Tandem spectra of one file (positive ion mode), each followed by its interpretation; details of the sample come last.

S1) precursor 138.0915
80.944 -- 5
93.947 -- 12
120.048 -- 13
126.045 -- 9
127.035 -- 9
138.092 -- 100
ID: Ion formula C8H12NO+; adduct and structure open. Retention 0.8 min.

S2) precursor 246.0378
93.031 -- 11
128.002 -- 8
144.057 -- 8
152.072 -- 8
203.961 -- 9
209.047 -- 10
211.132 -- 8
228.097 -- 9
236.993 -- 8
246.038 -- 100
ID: Ion formula probably C10H9NNaO5+. This ion alone may not settle the call. Retention 0.6 min.

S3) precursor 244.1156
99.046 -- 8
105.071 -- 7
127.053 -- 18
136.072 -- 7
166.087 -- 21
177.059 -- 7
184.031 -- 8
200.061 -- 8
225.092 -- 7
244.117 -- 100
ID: Unassigned. Retention 0.7 min.

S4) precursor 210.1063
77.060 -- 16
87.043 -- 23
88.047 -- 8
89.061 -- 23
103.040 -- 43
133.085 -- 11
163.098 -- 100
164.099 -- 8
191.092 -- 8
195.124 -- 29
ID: Unassigned. Retention 0.9 min.

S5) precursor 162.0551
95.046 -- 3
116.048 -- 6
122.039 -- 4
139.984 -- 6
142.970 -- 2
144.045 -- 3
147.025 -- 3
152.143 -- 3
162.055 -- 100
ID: Ion formula probably C9H8NO2+. Retention 0.6 min.

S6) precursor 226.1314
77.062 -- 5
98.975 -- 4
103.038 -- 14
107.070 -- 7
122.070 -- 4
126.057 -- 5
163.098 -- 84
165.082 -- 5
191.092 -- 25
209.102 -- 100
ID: Unknown. Retention 0.9 min.

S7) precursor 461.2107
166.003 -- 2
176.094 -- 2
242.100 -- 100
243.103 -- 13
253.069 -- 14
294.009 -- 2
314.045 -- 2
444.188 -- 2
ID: Ion formula probably C18H34N2NaO10+. A better scan would help confirm this. (p = 0.63). Retention 0.8 min.

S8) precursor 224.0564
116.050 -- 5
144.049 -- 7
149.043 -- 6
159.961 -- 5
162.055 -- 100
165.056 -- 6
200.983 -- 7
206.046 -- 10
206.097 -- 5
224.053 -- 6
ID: Likely formula C10H9NO5 ([M+H]+, ion C10H10NO5+). A better scan would help confirm this. (p = 0.87). Retention 0.6 min.
Candidates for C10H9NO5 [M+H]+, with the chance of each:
  2,3-dihydro-3,5-dihydroxy-2-oxo-3-indoleacetic acid, O=C(O)CC1(O)C(=O)Nc2ccc(O)cc21, p=36%
  CC1(OC(=O)O)CC2=CC(=O)C(=O)C=C2N1, p=4%
  4,6-dihydroxy-2-oxo-1,3-dihydroquinoline-4-carboxylic acid, O=C1CC(O)(C(=O)O)c2cc(O)ccc2N1, p=3%
  other, p=57%
Peak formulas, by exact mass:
  162.055 = C9H8NO2+ (CH2O3 lost)
  224.053 = precursor

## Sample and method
Species: Homo sapiens
Mass spectrometer: maXis impact HD
Study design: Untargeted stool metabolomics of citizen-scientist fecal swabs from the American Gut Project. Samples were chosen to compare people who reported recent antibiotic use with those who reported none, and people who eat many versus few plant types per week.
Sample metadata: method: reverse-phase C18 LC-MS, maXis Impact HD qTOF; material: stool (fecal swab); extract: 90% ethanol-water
Title: American Gut Phase 1 - Metabolomics
Repository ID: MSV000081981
